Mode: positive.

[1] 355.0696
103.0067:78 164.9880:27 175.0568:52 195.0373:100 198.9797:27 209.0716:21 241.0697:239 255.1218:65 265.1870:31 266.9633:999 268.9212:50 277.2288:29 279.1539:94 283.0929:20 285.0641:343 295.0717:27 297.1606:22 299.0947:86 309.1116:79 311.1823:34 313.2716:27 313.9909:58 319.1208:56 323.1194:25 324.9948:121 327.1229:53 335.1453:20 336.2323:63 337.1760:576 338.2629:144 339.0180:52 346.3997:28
Likely siloxane background ion. A better scan would help confirm this. Confidence 0.93. Elutes at 6.7 min.

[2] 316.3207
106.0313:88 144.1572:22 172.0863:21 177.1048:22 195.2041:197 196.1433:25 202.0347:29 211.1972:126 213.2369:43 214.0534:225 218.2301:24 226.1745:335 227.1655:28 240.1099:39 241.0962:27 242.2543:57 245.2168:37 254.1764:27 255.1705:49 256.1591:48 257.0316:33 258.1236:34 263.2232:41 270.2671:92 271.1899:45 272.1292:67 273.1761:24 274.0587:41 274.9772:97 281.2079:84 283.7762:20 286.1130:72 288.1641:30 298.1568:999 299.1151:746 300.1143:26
Tentative composition C19H42NO2+. Much of the strong signal is not assigned to this ion. Elutes at 6.8 min.

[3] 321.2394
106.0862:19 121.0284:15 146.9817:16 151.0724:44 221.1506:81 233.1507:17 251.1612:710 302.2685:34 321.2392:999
Tentative composition C18H34NaO3+. A better scan would help confirm this. Confidence 0.83. Elutes at 6.8 min.
Peak formulas, by exact mass: m/z 151.0724 C7H12NaO2+; m/z 221.1506 C12H22NaO2+; m/z 251.1612 C13H24NaO3+ (C5H10 lost); m/z 321.2392 precursor

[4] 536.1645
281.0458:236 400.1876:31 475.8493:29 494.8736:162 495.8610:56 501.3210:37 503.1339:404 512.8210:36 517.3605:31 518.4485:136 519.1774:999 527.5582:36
Likely siloxane background ion. A better scan would help confirm this. Confidence 0.93. Elutes at 6.9 min.

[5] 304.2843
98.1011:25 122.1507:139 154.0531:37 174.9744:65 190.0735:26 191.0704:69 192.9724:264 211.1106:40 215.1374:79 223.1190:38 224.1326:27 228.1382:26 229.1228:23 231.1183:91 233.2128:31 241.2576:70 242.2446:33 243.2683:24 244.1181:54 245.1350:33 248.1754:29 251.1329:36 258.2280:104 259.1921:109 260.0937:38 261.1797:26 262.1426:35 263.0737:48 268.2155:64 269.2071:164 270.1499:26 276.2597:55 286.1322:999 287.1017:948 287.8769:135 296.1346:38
Ion formula C17H38NO3+; adduct and structure open. A better scan would help confirm this. Much of the strong signal is not assigned to this ion. Elutes at 7.1 min.

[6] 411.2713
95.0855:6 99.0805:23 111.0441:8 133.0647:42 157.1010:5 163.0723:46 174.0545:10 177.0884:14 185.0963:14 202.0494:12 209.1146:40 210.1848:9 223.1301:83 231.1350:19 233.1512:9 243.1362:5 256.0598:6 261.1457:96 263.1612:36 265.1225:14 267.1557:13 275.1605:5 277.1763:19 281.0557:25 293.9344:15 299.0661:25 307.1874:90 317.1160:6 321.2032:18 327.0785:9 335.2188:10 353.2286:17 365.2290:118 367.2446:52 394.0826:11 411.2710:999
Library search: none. Formula: undetermined. Precursor loses C2H6O to 365.2290. Low-mass fragments fit 111.0441 C6H7O2+, 99.0805 C6H11O+. Elutes at 7.4 min.

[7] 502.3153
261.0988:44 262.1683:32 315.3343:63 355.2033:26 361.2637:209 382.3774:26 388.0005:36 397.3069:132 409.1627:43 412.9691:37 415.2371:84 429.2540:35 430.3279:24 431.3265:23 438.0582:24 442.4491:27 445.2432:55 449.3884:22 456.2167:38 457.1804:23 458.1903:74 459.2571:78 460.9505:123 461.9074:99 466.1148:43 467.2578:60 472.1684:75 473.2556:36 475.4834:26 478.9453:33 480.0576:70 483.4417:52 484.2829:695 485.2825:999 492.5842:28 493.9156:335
Tentative composition C29H44NO6+. A better scan would help confirm this. Elutes at 7.5 min.

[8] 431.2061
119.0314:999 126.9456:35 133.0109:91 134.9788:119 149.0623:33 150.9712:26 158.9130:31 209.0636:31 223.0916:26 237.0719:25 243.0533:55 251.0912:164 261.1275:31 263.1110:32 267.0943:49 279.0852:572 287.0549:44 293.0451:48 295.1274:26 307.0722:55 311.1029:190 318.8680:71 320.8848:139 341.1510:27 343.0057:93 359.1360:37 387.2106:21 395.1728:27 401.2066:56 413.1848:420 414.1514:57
Ion formula C24H31O7+; adduct and structure open. A better scan would help confirm this. Much of the strong signal is not assigned to this ion. Elutes at 7.7 min.

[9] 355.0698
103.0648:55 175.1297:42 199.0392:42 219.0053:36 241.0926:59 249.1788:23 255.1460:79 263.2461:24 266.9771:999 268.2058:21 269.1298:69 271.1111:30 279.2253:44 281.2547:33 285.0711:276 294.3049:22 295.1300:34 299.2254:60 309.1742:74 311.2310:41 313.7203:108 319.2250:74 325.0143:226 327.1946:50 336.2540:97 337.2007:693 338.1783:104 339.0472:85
Likely siloxane background ion. A better scan would help confirm this. Confidence 0.93. Elutes at 7.9 min.

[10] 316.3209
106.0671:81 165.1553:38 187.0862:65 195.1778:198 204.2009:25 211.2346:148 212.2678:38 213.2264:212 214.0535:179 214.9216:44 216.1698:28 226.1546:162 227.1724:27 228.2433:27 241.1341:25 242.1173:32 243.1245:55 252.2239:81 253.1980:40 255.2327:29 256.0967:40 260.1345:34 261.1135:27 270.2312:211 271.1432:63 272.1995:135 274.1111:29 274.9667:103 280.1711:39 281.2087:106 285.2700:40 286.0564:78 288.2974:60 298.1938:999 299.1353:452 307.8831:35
Tentative composition C19H42NO2+. Much of the strong signal is not assigned to this ion. Elutes at 7.9 min.

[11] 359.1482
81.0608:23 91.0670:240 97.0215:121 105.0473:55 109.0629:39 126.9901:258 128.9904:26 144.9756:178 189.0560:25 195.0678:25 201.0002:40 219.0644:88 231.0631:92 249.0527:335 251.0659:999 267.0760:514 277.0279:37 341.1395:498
Tentative composition C20H23O6+. Much of the strong signal is not assigned to this ion. Elutes at 8.1 min.

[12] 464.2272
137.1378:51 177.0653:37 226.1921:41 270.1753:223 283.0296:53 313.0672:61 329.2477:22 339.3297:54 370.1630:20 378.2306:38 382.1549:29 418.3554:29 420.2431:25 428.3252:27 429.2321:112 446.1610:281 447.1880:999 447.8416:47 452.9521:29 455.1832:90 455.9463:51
Tentative composition C24H34NO8+. A better scan would help confirm this. Elutes at 8.4 min.

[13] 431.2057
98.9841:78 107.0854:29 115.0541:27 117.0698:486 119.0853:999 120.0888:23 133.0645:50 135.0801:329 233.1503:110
Tentative composition C24H31O7+. Confidence 0.63. Elutes at 8.7 min.
Peak formulas, by exact mass: m/z 117.0698 C9H9+; m/z 119.0853 C9H11+; m/z 133.0645 C9H9O+; m/z 135.0801 C9H11O+

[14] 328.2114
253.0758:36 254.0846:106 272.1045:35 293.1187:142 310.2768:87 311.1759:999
Ion formula C17H30NO5+; adduct and structure open. A better scan would help confirm this. Much of the strong signal is not assigned to this ion. Elutes at 9.0 min.

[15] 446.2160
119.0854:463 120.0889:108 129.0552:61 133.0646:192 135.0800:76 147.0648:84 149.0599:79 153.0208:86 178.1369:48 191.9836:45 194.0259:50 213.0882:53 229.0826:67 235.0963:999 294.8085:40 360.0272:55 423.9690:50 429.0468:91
Ion C24H32NO7+, likely [M+NH4]+ of C24H28O7; structure open. Confidence 0.72. Elutes at 9.0 min.
Peak formulas, by exact mass: m/z 119.0854 C9H11+; m/z 129.0552 C6H9O3+; m/z 133.0646 C9H9O+; m/z 135.0800 C9H11O+; m/z 147.0648 C6H11O4+; m/z 149.0599 C9H9O2+; m/z 235.0963 C13H15O4+

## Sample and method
Organism: Homo sapiens
Instrument: LTQ Orbitrap Velos
Preparation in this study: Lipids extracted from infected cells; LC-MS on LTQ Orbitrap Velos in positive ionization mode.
Sample metadata: strain: 2B4; dose: MOI 5; method: lipidomics, positive ionization, LTQ Orbitrap Velos; time: 48 h post-infection; material: cells; treatment: icSARS-CoV infection
Data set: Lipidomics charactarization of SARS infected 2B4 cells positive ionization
Tags: proteomics
